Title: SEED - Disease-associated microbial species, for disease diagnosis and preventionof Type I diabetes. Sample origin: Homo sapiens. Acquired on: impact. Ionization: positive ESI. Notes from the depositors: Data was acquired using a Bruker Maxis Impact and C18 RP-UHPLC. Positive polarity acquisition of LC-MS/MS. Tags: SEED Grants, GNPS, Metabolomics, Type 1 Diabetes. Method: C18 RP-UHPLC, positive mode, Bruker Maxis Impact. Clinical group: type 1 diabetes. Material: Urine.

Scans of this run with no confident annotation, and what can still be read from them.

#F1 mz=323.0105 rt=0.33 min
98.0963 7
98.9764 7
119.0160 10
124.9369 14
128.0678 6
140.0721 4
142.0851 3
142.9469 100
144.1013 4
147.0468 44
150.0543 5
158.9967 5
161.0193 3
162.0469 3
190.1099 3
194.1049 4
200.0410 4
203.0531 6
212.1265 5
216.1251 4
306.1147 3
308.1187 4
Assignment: Mass differences fit C6H12O6 to 142.9469. Fragments with one fitting formula: 98.0963 C6H12N+.

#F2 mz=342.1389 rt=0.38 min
85.0282 14 C4H5O2+
97.0284 15 C5H5O2+
107.0490 18 C7H7O+
119.0492 19 C8H7O+
123.0431 46 C7H7O2+
127.0386 17 C6H7O3+
136.0748 52 C8H10NO+
144.0647 37 C6H10NO3+
145.0494 12 C6H9O4+
147.0439 30 C9H7O2+
148.0749 66 C9H10NO+
160.0747 14 C10H10NO+
161.0671 22
162.0750 32 C6H12NO4+
165.0536 66 C9H9O3+
182.0803 23 C9H12NO3+
194.0803 12 C10H12NO3+
262.1056 18
280.1165 100
306.1180 19 C12H20NO8+ (2 H2O lost)
308.1130 60
326.1225 42
Assignment: Likely formula C12H23NO10 ([M+H]+, ion C12H24NO10+). This scan alone may not settle the call.

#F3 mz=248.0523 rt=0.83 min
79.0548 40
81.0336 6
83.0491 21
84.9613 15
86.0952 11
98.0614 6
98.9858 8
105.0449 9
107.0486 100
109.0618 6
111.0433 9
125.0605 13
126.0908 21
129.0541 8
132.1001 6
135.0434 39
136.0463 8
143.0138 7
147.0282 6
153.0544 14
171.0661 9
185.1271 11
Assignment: Fragments with one fitting formula: 125.0605 C7H9O2+, 79.0548 C6H7+. Formula candidates: C5H15NO8P+ (score 0.28, explains 64%).

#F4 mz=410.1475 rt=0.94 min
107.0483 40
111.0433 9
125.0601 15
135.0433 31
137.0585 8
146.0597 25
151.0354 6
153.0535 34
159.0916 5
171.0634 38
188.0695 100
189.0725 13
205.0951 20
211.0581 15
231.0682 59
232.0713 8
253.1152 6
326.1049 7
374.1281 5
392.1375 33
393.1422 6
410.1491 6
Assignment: Mass differences fit H2O to 392.1375. Fragments with one fitting formula: 125.0601 C7H9O2+.

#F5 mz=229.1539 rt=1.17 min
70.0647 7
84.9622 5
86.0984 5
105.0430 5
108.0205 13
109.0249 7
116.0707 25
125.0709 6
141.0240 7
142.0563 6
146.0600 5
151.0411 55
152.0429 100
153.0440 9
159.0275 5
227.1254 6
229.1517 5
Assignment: Ion formula C11H21N2O3+; adduct and structure open. This scan alone may not settle the call. Much of the strong signal is not assigned to this ion.

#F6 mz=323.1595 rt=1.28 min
105.0322 6 C7H5O+
144.0798 100 C10H10N+
145.0837 10
146.0612 3
156.0794 4 C11H10N+
174.0225 6
174.0737 4
185.1058 6 C12H13N2+
192.0330 16
193.0364 5
210.0433 22
211.0448 4
228.0555 16
236.0237 11
237.0757 3
246.0426 3
254.0346 16
254.0952 3
272.0453 4
276.1214 4 C15H18NO4+ (CH5NO lost)
280.0002 3
305.1472 5 C16H21N2O4+ (H2O lost)
Assignment: Tentative composition C16H23N2O5+.

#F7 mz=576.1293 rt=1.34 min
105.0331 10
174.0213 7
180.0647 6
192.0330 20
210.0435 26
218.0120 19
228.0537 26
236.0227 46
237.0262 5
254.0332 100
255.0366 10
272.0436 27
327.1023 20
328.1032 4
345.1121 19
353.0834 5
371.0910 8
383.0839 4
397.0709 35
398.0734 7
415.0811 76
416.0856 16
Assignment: Formula candidates: C30H26NO9S+ (score 0.10, explains 100%).

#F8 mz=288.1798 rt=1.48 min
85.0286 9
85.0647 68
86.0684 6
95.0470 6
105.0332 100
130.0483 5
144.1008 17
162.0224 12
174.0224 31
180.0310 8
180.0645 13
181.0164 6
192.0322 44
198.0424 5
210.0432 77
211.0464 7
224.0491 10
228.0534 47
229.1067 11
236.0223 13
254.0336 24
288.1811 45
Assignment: Tentative composition C14H26NO5+. The call may need more than this one scan. Much of the strong signal is not assigned to this ion.
